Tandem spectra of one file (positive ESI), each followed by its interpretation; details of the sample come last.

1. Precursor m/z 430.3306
81.0336 37 C5H5O+
81.0700 46 C6H9+
83.0493 44 C5H7O+
93.0699 49 C7H9+
95.0855 41 C7H11+
97.0648 32 C6H9O+
99.0441 72 C5H7O2+
100.0757 41 C5H10NO+
107.0856 66 C8H11+
109.0649 40 C7H9O+
109.1013 40 C8H13+
121.1014 39 C9H13+
123.0806 54 C8H11O+
125.0963 55 C8H13O+
127.0756 71 C7H11O2+
127.1121 41 C8H15O+
128.0708 307 C6H10NO2+
135.0808 37 C9H11O+
143.1068 33 C8H15O2+
147.1172 32 C11H15+
153.0911 40 C9H13O2+
161.1322 46 C12H17+
165.0911 35 C10H13O2+
183.1018 40 C10H15O3+
209.1176 61 C12H17O3+
273.2215 31 C19H29O+
359.2215 42
430.3315 999 C27H44NO3+ precursor
Identity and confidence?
Best ion formula, uncertain: C27H44NO3+. This scan alone may not settle the call. It comes off at 205 s.

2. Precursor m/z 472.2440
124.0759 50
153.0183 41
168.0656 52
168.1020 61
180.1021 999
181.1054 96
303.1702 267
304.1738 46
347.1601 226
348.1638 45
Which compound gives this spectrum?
Tentative formulas, best first: C25H34N3O6+ 0.51. If right, neutral C25H33N3O6, [M+H]+. Under C25H34N3O6+: assigned ions: 347.1601 C18H23N2O5+, 303.1702 C17H23N2O3+, 180.1021 C10H14NO2+, 168.1020 C9H14NO2+, 168.0656 C8H10NO3+, 153.0183 C7H5O4+, 124.0759 C7H10NO+. It comes off at 202 s.

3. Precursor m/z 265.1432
81.0700 424 C6H9+
85.0649 633 C5H9O+
93.0700 938 C7H9+
95.0855 408 C7H11+
99.0441 931 C5H7O2+
101.0599 407 C5H9O2+
105.0700 529 C8H9+
107.0856 527 C8H11+
109.0649 533 C7H9O+
119.0857 576 C9H11+
121.1014 673 C9H13+
122.0716 999
123.0806 487 C8H11O+
135.0807 437 C9H11O+
137.0965 353 C9H13O+
145.1015 468 C11H13+
149.0963 464 C10H13O+
165.0549 583 C9H9O3+
165.0911 887 C10H13O2+
183.1020 438 C10H15O3+
187.1121 445 C13H15O+
191.1068 376 C12H15O2+
201.1279 398 C14H17O+
205.1228 442 C13H17O2+
219.1379 353 C14H19O2+
247.1330 639 C15H19O3+
249.1488 368
265.1433 899 C15H21O4+ precursor
Identity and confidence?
The ion is C15H21O4+. It comes off at 203 s.

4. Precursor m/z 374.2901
59.0496 490 C3H7O+
71.0494 242 C4H7O+
81.0700 222 C6H9+
85.0649 227 C5H9O+
93.0699 217 C7H9+
95.0491 982 C6H7O+
95.0855 255 C7H11+
99.0441 318 C5H7O2+
107.0856 355 C8H11+
109.0650 217 C7H9O+
109.1013 204 C8H13+
111.0805 407 C7H11O+
125.0963 372 C8H13O+
127.1120 235 C8H15O+
149.0963 222 C10H13O+
153.0911 999 C9H13O2+
155.1067 314 C9H15O2+
189.1124 207 C9H17O4+
193.1592 435 C13H21O+
211.1695 693 C13H23O2+
232.0967 279
259.1690 268
275.2004 246 C18H27O2+
293.2110 622 C18H29O3+
305.1748 346
311.2216 924 C18H31O4+
312.2249 215
323.1854 286
What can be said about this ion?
Ion C20H40NO5+, likely [M+NH4]+ of C20H36O5; structure open. It comes off at 212 s.

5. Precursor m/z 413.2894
71.0494 213 C4H7O+
81.0700 248 C6H9+
93.0699 271 C7H9+
95.0491 191 C6H7O+
95.0855 270 C7H11+
99.0441 235 C5H7O2+
99.0805 232 C6H11O+
107.0493 999 C7H7O+
107.0856 290 C8H11+
109.0649 254 C7H9O+
121.1014 214 C9H13+
123.0805 263 C8H11O+
125.0964 415 C8H13O+
127.0755 225 C7H11O2+
127.1119 395 C8H15O+
135.0806 173 C9H11O+
149.0962 191 C10H13O+
153.0911 191 C9H13O2+
154.0864 517
155.1066 262 C9H15O2+
163.1116 171 C11H15O+
165.1276 172 C11H17O+
166.0863 456
209.1176 642 C12H17O3+
260.1280 483
291.1704 207
354.1816 171
377.2685 190 C23H37O4+
Annotation?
Best ion formula, uncertain: C23H41O6+. This ion alone may not settle the call. It comes off at 204 s.

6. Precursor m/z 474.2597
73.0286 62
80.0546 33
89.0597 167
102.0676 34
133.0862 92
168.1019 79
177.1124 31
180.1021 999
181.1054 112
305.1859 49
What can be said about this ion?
Small ions: 133.0862 C6H13O3+, 89.0597 C4H9O2+, 73.0286 C3H5O2+. Commonly read as 89.0597 (polyethylene glycol unit), though other structures fit. Tentative formulas, best first: C25H36N3O6+ 0.50. It comes off at 206 s.

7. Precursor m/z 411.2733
59.0496 654 C3H7O+
71.0494 244 C4H7O+
81.0700 238 C6H9+
85.0649 234 C5H9O+
93.0699 270 C7H9+
95.0491 229 C6H7O+
95.0855 255 C7H11+
99.0441 383 C5H7O2+
107.0856 431 C8H11+
109.0649 315 C7H9O+
109.1013 220 C8H13+
119.0858 180 C9H11+
121.0286 999 C7H5O2+
121.1012 182 C9H13+
123.0806 306 C8H11O+
125.0963 617 C8H13O+
127.0756 239 C7H11O2+
127.1121 250 C8H15O+
133.1014 201 C10H13+
135.0807 184 C9H11O+
137.0599 224 C8H9O2+
137.0966 181 C9H13O+
143.1069 693 C8H15O2+
145.1014 173 C11H13+
149.0963 264 C10H13O+
155.1066 175 C9H15O2+
163.1117 205 C11H15O+
168.1022 176
Best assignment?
Ion C23H39O6+, likely [M+H]+ of C23H38O6; structure open. It comes off at 211 s.

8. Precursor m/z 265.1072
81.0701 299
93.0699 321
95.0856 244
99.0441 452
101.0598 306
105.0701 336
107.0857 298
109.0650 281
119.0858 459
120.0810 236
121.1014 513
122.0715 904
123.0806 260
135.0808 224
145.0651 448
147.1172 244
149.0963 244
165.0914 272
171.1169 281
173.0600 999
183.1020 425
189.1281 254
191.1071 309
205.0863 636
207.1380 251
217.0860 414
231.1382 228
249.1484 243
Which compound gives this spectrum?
Losses from the precursor: C2H4O2 to 205.0863, C2H2O3 to 191.1071. Small ions: 165.0914 C10H13O2+, 149.0963 C10H13O+, 147.1172 C11H15+, 135.0808 C9H11O+, 123.0806 C8H11O+, 122.0715 C6H8N3+, 121.1014 C9H13+, 120.0810 C8H10N+, 119.0858 C9H11+, 109.0650 C7H9O+, 107.0857 C8H11+, 105.0701 C8H9+, 101.0598 C5H9O2+, 99.0441 C5H7O2+, 95.0856 C7H11+, 93.0699 C7H9+, 81.0701 C6H9+. Commonly read as 120.0810 (phenylalanine immonium), though other structures fit. It comes off at 208 s.

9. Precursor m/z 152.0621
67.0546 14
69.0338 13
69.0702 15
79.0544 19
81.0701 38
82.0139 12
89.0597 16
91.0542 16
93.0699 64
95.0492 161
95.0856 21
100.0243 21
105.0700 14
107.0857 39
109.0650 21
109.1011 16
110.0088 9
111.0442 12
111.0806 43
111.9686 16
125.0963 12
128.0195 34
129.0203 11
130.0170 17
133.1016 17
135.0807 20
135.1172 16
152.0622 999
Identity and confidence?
Small ions: 89.0597 C4H9O2+. It comes off at 206 s.

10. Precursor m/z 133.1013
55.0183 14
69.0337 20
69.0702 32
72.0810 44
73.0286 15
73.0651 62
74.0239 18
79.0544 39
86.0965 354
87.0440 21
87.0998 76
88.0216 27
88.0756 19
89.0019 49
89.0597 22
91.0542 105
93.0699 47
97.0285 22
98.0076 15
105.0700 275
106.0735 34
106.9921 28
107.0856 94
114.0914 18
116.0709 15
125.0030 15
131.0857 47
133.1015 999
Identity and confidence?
Losses from the precursor: C2H4 to 105.0700, C3H6 to 91.0542. Small ions: 131.0857 C10H11+, 107.0856 C8H11+, 105.0700 C8H9+, 93.0699 C7H9+, 91.0542 C7H7+, 79.0544 C6H7+. Commonly read as 91.0542 (benzyl or tropylium), though other structures fit. It comes off at 208 s.

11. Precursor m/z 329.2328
71.0494 410 C4H7O+
81.0700 432 C6H9+
93.0699 434 C7H9+
95.0856 504 C7H11+
97.0649 441 C6H9O+
97.1013 352 C7H13+
99.0441 454 C5H7O2+
107.0857 566 C8H11+
109.1014 455 C8H13+
121.1014 470 C9H13+
123.0807 768 C8H11O+
125.0600 481 C7H9O2+
125.0963 939 C8H13O+
127.1120 841 C8H15O+
133.1015 354 C10H13+
141.0914 356 C8H13O2+
149.0962 414 C10H13O+
155.1068 812 C9H15O2+
169.0860 999 C9H13O3+
189.1277 544
209.1176 609
211.1695 426 C13H23O2+
267.1591 366 C15H23O4+
275.2007 553 C18H27O2+
277.1801 354 C17H25O3+
295.1544 452
295.1903 811 C17H27O4+
313.1646 589
What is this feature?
Best ion formula, uncertain: C18H33O5+. It comes off at 207 s.

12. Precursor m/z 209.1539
71.0494 132 C4H7O+
81.0700 85 C6H9+
85.0648 59 C5H9O+
93.0699 87 C7H9+
95.0855 72 C7H11+
99.0441 125 C5H7O2+
99.0804 52 C6H11O+
105.0336 536 C7H5O+
105.0700 56 C8H9+
107.0856 105 C8H11+
109.0649 62 C7H9O+
109.1013 76 C8H13+
119.0857 71 C9H11+
121.1014 71 C9H13+
123.0806 57 C8H11O+
123.1170 43 C9H15+
131.0857 56 C10H11+
133.1014 222 C10H13+
135.0807 91 C9H11O+
137.0965 49 C9H13O+
139.1120 72 C9H15O+
149.0598 999
149.1325 50 C11H17+
151.1119 195 C10H15O+
153.0911 63 C9H13O2+
173.1326 51 C13H17+
191.1432 47 C13H19O+
209.1539 110 C13H21O2+ precursor
Identity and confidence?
Ion C13H21O2+, likely [M+H]+ of C13H20O2; structure open. It comes off at 210 s.
Candidates for C13H20O2 [M+H]+, with the chance of each: CC(=O)C=CC12OC1(C)CCCC2(C)C (0.13); CC1=CC(=O)CC(C)(C)C1C=CC(C)O (0.06); other (0.81)

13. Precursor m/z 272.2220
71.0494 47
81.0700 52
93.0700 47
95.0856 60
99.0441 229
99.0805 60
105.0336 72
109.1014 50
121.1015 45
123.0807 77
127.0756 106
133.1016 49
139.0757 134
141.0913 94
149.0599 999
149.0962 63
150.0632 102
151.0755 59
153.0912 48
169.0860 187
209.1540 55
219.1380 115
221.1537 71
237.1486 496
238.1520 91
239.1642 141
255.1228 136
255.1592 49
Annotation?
Best ion formula, uncertain: C15H30NO3+. It comes off at 200 s.

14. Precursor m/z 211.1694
67.0546 63 C5H7+
69.0702 99 C5H9+
81.0700 142 C6H9+
83.0492 102 C5H7O+
83.0856 69 C6H11+
93.0699 84 C7H9+
95.0491 100 C6H7O+
95.0855 283 C7H11+
105.0336 603
107.0856 181 C8H11+
109.0649 95 C7H9O+
109.1013 813 C8H13+
110.1046 76
119.0857 242
121.1014 117 C9H13+
123.0806 115 C8H11O+
123.1170 91 C9H15+
133.1015 213 C10H13+
135.1171 755 C10H15+
136.1205 79
137.0964 148 C9H13O+
149.0598 999
149.1325 66 C11H17+
150.0631 105
151.1118 101 C10H15O+
151.1482 131 C11H19+
175.1483 240 C13H19+
193.1591 184 C13H21O+
Best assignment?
Ion C13H23O2+, likely [M+H]+ of C13H22O2; structure open. It comes off at 206 s.

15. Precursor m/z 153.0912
55.0547 24
67.0546 59 C5H7+
71.0494 27 C4H7O+
72.9374 140
79.0544 47 C6H7+
81.0700 53 C6H9+
90.9477 30
91.0542 32 C7H7+
93.0700 160 C7H9+
94.0733 35
95.0492 479 C6H7O+
95.0856 47 C7H11+
96.0525 31
97.0648 24
107.0857 98 C8H11+
109.0650 64 C7H9O+
109.1013 59 C8H13+
111.0442 76 C6H7O2+
111.0806 656 C7H11O+
112.0840 68
113.9639 326
125.0599 50 C7H9O2+
125.0964 39 C8H13O+
130.0172 38
131.9747 58
135.0807 135 C9H11O+
136.0760 23
153.0912 999 C9H13O2+ precursor
Annotation?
Ion C9H13O2+, likely [M+H]+ of C9H12O2; structure open. It comes off at 199 s.

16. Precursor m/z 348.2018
55.0552 130 C4H7+
59.0501 149 C3H7O+
79.0550 107 C6H7+
81.0706 158 C6H9+
83.0498 144 C5H7O+
83.0862 82 C6H11+
97.0655 276 C6H9O+
97.1018 326 C7H13+
99.0447 89 C5H7O2+
107.0492 84 C7H7O+
107.0863 169 C8H11+
111.0812 117 C7H11O+
123.0806 79 C8H11O+
125.0600 553 C7H9O2+
125.0963 545 C8H13O+
135.0807 91 C9H11O+
143.0704 134 C7H11O3+
153.0911 103 C9H13O2+
157.0860 251 C8H13O3+
171.1016 279 C9H15O3+
189.1124 539 C9H17O4+
277.1432 108 C16H21O4+
285.1846 95
295.1539 427 C16H23O5+
296.1570 80
303.1952 127
313.1645 999 C16H25O6+
314.1678 169
Which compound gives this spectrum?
Ion C16H30NO7+, likely [M+NH4]+ of C16H26O7; structure open. It comes off at 209 s.
Candidates for C16H26O7 [M+NH4]+, with the chance of each: O=C(O)CCCCCCCC(=O)OC(=O)CCCCCC(=O)O (in silico) (0.11); other (0.89)

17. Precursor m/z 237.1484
81.0700 278 C6H9+
83.0493 166 C5H7O+
89.0597 387
93.0700 248 C7H9+
95.0492 168 C6H7O+
95.0855 292 C7H11+
97.0649 169 C6H9O+
99.0442 166 C5H7O2+
105.0335 204 C7H5O+
107.0856 275 C8H11+
109.0650 366 C7H9O+
109.1015 167 C8H13+
112.0758 999
119.0857 213 C9H11+
121.1014 206 C9H13+
123.0806 198 C8H11O+
125.0599 934 C7H9O2+
133.1014 190 C10H13+
135.0807 157 C9H11O+
145.1014 184 C11H13+
149.0962 199 C10H13O+
159.1168 189 C12H15+
161.0960 163 C11H13O+
163.0753 210 C10H11O2+
177.0911 178 C11H13O2+
191.1432 158 C13H19O+
219.1379 261 C14H19O2+
237.1486 551 C14H21O3+ precursor
What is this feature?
Ion C14H21O3+, likely [M+H]+ of C14H20O3; structure open. It comes off at 211 s.

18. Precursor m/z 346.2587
59.0496 34
60.0448 999
81.0700 49 C6H9+
93.0699 52 C7H9+
95.0855 44 C7H11+
99.0441 41 C5H7O2+
99.0805 62 C6H11O+
107.0856 49 C8H11+
109.1013 46 C8H13+
123.0807 42 C8H11O+
125.0964 92 C8H13O+
133.1015 35
139.1121 51 C9H15O+
142.1229 86
149.0962 36
155.1067 80 C9H15O2+
160.1332 107 C8H18NO2+
173.1174 66 C9H17O3+
196.1337 64
211.1331 108
214.1440 36
232.1543 44 C11H22NO4+
275.2006 59 C18H27O2+
293.1752 36
293.2115 56 C18H29O3+
311.1850 40
313.1644 41
346.2587 179 C18H36NO5+ precursor
Annotation?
Best ion formula, uncertain: C18H36NO5+. This scan alone may not settle the call. It comes off at 200 s.

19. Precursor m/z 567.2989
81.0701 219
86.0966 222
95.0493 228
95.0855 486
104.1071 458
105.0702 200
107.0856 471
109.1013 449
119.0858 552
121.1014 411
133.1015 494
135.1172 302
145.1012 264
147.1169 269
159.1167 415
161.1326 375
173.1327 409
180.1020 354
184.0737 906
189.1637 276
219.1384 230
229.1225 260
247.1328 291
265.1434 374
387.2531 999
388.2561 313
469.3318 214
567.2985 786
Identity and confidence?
Small ions: 173.1327 C13H17+, 161.1326 C12H17+, 159.1167 C12H15+, 147.1169 C11H15+, 145.1012 C11H13+, 135.1172 C10H15+, 133.1015 C10H13+, 121.1014 C9H13+, 119.0858 C9H11+, 109.1013 C8H13+, 107.0856 C8H11+, 105.0702 C8H9+, 104.1071 C5H14NO+, 95.0855 C7H11+, 95.0493 C6H7O+, 86.0966 C5H12N+, 81.0701 C6H9+. Commonly read as 104.1071 (choline), though other structures fit. It comes off at 209 s.

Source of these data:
Organism or sample type: Homo sapiens
Mass spectrometer: Q Exactive
Study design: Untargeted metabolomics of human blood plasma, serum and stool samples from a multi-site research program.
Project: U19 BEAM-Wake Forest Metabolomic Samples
